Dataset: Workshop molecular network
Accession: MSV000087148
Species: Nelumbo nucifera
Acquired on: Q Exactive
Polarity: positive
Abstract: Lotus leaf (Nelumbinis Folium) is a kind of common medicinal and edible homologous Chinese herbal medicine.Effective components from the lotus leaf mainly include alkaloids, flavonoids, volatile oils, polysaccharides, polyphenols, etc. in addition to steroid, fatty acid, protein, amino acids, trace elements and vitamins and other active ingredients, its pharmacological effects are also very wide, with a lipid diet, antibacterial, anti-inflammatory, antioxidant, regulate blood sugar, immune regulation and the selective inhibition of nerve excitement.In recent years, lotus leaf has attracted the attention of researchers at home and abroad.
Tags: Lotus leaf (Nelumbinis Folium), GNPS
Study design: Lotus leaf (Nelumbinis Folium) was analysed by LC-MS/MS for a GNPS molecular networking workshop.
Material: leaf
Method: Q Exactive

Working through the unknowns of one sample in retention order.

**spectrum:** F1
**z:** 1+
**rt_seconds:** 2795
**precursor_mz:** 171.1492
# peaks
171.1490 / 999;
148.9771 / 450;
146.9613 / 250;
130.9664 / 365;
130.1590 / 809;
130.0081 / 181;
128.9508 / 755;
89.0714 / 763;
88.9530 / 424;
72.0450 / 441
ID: Best ion formula, uncertain: C9H19N2O+. Much of the strong signal is not assigned to this ion.

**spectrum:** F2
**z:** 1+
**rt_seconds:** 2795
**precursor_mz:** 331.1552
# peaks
331.1527 / 63 "C20H19N4O+ precursor";
238.0974 / 133 "C14H12N3O+ (loss of C6H7N)";
213.1217 / 148;
212.1179 / 999 "C13H14N3+";
195.0918 / 148 "C13H11N2+";
137.0709 / 101 "C7H9N2O+";
119.0605 / 392 "C7H7N2+";
98.9845 / 494;
94.0655 / 295 "C6H8N+";
84.9601 / 64
ID: Best ion formula, uncertain: C20H19N4O+.
Ranked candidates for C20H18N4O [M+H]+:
1-(N,N'-diphenylcarbamimidoyl)-3-phenylurea, O=C(NC(=Nc1ccccc1)Nc1ccccc1)Nc1ccccc1: 34%
something else: 66%

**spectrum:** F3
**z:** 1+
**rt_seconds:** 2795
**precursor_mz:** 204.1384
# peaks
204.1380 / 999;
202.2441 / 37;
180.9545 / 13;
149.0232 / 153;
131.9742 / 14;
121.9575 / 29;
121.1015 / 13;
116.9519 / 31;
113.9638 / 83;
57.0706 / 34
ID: Best ion formula, uncertain: C13H18NO+.
